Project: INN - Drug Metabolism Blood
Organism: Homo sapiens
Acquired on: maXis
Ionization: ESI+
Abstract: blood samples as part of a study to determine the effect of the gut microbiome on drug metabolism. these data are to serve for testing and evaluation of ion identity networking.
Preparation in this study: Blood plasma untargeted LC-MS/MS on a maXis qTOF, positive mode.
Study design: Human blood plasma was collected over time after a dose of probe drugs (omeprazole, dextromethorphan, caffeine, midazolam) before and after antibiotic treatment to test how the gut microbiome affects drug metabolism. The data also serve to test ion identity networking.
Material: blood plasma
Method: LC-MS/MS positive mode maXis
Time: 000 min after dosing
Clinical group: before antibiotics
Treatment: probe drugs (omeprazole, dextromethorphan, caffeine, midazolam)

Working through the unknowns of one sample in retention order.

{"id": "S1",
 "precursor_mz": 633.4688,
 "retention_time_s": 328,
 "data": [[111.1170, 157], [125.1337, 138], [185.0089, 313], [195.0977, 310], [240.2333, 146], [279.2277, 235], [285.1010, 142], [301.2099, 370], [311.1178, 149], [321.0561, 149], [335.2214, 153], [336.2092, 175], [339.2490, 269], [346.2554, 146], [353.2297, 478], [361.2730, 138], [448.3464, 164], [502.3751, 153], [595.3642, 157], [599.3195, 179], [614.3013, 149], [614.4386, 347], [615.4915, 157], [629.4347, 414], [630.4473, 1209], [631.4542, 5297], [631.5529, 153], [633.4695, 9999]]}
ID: Ion formula probably C36H66NaO7+. This scan alone may not settle the call.

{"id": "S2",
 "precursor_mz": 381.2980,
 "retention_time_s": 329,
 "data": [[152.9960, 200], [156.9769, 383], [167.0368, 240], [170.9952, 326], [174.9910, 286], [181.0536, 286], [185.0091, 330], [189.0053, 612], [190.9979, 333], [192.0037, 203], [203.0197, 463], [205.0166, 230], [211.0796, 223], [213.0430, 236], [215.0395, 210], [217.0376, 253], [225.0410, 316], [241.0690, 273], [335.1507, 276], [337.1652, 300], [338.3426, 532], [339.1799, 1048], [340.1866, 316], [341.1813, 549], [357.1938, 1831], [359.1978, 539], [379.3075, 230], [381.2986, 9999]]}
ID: Ion formula probably C21H42NaO4+. This ion alone may not settle the call.

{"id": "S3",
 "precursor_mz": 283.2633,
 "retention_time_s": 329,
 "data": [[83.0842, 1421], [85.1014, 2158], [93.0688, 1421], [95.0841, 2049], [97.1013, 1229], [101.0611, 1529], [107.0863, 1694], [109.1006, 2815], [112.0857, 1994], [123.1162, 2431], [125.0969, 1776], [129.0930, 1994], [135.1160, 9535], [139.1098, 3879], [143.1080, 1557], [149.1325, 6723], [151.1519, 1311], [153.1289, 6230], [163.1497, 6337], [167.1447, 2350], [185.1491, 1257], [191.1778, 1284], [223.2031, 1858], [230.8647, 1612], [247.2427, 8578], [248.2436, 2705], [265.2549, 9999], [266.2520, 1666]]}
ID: Composition C18H35O2+; not identified further.

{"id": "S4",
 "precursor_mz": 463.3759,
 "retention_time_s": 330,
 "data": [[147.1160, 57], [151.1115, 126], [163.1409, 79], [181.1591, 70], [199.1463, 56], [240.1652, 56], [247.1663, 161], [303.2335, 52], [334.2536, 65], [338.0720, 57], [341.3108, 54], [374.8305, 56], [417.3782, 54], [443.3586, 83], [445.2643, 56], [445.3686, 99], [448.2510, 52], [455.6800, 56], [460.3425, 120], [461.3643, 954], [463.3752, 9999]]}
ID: Ion formula probably C29H51O4+. This scan alone may not settle the call.

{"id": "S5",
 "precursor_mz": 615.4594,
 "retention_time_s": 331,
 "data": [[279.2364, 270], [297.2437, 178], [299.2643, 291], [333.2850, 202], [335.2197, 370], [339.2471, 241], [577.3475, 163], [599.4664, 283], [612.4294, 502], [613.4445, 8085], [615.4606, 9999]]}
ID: Ion formula probably C36H64NaO6+. This scan alone may not settle the call.

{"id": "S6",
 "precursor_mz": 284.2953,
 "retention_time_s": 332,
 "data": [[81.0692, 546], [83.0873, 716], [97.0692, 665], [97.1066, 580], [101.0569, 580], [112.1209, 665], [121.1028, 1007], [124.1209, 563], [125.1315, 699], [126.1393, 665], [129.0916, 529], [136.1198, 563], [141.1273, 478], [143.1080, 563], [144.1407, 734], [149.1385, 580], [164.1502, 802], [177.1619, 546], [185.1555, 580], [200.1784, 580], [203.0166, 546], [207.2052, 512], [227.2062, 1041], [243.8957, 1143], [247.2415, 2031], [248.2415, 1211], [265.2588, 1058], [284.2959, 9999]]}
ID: Ion formula probably C18H38NO+.

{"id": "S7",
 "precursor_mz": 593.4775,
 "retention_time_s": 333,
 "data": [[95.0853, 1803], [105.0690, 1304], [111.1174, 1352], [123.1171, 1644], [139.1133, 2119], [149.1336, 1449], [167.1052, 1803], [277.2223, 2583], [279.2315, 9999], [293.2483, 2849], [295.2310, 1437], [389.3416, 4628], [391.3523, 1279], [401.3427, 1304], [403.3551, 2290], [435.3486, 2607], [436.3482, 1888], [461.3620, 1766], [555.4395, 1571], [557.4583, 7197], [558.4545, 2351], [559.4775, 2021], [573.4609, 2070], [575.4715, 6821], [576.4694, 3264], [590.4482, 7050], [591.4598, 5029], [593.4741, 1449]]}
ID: Ion formula probably C36H65O6+. This scan alone may not settle the call.

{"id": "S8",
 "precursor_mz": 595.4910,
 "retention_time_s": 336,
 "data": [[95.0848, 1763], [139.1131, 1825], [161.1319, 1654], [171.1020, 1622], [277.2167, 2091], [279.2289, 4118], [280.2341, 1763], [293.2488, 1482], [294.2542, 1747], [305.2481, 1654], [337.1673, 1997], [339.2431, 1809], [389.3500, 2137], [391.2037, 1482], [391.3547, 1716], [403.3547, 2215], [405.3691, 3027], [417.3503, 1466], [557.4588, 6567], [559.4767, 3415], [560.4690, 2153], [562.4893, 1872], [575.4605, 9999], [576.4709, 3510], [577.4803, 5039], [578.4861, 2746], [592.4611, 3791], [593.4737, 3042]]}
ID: Ion formula probably C36H67O6+. This scan alone may not settle the call.

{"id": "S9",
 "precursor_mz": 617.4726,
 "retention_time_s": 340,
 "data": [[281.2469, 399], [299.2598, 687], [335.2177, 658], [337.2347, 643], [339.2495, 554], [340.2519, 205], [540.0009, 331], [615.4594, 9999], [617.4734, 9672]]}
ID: Ion C36H66NaO6+, likely [M+Na]+ of C36H66O6; structure open.

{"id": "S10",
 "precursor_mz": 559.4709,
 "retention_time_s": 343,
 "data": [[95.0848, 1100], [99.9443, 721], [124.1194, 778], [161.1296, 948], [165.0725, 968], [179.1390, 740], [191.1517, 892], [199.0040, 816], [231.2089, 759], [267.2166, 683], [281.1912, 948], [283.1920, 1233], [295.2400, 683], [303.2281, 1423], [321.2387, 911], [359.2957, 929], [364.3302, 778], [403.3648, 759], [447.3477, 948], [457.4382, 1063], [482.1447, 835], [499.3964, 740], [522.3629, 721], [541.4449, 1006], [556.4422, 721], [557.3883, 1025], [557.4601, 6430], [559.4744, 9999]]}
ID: Ion formula probably C36H63O4+. This scan alone may not settle the call.

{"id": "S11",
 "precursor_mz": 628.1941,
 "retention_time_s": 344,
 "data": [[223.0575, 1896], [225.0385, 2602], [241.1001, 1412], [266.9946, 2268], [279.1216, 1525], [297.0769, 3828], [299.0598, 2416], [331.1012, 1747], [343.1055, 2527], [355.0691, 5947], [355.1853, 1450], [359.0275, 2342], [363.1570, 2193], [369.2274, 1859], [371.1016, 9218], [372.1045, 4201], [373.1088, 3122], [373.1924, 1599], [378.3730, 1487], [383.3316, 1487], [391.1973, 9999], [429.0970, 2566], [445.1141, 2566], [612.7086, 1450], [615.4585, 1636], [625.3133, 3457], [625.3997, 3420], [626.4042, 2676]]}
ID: Likely siloxane background ion. This scan alone may not settle the call. (p = 0.93)

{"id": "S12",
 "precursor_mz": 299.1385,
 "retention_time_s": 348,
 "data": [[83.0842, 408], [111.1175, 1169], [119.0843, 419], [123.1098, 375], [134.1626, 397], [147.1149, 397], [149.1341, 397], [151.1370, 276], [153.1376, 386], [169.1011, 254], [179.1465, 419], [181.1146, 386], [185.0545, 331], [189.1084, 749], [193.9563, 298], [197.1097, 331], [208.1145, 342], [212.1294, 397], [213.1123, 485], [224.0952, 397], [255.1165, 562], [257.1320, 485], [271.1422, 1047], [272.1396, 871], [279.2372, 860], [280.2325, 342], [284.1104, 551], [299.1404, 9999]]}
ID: Mass differences fit CO to 271.1422. Low-mass fragments fit 169.1011 C13H13+. No confident formula. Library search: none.

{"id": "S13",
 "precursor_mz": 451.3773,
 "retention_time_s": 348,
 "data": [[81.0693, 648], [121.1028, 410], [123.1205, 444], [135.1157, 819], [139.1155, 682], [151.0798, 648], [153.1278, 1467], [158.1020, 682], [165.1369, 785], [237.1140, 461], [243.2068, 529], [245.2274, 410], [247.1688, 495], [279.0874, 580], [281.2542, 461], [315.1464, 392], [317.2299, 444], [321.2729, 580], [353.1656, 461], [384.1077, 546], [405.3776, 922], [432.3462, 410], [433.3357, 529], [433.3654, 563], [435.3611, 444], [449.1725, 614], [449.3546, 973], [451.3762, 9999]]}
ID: Ion formula probably C28H51O4+.

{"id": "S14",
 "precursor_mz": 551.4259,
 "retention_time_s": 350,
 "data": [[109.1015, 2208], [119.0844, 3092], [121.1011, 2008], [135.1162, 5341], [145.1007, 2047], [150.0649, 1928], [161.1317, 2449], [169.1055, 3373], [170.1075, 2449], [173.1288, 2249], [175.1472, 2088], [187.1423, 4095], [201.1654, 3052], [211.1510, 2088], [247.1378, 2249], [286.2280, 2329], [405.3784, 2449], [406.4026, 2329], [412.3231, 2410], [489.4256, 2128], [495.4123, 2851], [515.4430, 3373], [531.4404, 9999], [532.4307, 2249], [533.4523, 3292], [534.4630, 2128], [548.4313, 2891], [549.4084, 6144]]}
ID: Ion formula probably C40H55O+.

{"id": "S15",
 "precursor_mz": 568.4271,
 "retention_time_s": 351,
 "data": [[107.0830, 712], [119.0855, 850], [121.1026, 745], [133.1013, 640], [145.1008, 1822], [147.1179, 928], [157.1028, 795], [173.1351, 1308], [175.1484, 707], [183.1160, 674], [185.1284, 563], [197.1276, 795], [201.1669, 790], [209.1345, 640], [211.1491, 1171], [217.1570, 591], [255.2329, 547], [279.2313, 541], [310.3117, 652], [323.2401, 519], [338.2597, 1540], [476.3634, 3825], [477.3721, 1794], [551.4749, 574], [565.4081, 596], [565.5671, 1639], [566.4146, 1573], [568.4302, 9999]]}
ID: Low-mass fragments fit 145.1008 C11H13+, 133.1013 C10H13+, 119.0855 C9H11+. No confident formula. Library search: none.

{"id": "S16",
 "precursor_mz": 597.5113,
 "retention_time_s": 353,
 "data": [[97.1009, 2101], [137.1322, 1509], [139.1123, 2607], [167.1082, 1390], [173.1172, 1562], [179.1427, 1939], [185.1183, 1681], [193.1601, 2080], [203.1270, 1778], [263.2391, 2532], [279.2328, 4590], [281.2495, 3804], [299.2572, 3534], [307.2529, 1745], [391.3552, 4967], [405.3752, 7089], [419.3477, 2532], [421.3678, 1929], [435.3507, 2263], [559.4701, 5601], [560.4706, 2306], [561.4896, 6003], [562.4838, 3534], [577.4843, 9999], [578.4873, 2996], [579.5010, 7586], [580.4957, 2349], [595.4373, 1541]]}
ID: Ion formula probably C36H69O6+. This scan alone may not settle the call.

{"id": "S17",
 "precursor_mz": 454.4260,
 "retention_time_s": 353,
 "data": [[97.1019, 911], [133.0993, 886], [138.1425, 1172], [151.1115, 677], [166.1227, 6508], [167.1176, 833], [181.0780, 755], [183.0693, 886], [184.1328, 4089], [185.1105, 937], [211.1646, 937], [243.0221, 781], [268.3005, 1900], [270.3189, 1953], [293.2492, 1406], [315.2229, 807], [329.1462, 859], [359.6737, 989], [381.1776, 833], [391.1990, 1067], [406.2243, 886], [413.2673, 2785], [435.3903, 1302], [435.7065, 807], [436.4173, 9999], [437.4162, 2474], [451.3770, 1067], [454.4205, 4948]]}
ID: Ion formula probably C28H56NO3+.

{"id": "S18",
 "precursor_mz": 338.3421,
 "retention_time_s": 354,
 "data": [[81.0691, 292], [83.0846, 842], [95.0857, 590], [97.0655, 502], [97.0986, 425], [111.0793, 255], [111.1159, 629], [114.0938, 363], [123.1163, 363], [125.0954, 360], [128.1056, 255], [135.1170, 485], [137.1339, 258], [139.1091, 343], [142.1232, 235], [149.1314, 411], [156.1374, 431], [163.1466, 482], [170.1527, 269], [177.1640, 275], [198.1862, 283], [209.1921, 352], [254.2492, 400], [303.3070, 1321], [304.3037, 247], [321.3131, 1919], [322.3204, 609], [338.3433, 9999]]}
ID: Ion C22H44NO+, likely [M+H]+ of C22H43NO; structure open. This scan alone may not settle the call. (p = 0.73).
Peaks:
338.3433 = precursor
321.3131 = C22H41O+ (loss of NH3)
177.1640 = C13H21+ (loss of C9H23NO)
170.1527 = C10H20NO+ (loss of C12H24)
156.1374 = C9H18NO+ (loss of C13H26)
149.1314 = C11H17+ (loss of C11H27NO)
142.1232 = C8H16NO+ (loss of C14H28)
135.1170 = C10H15+
125.0954 = C8H13O+
123.1163 = C9H15+
111.1159 = C8H15+
111.0793 = C7H11O+
97.0655 = C6H9O+
95.0857 = C7H11+
83.0846 = C6H11+
81.0691 = C6H9+

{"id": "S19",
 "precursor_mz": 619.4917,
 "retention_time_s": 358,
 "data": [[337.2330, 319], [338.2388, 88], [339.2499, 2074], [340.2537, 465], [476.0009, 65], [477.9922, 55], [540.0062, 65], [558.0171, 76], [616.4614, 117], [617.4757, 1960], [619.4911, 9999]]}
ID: Ion formula probably C36H68NaO6+. This ion alone may not settle the call.
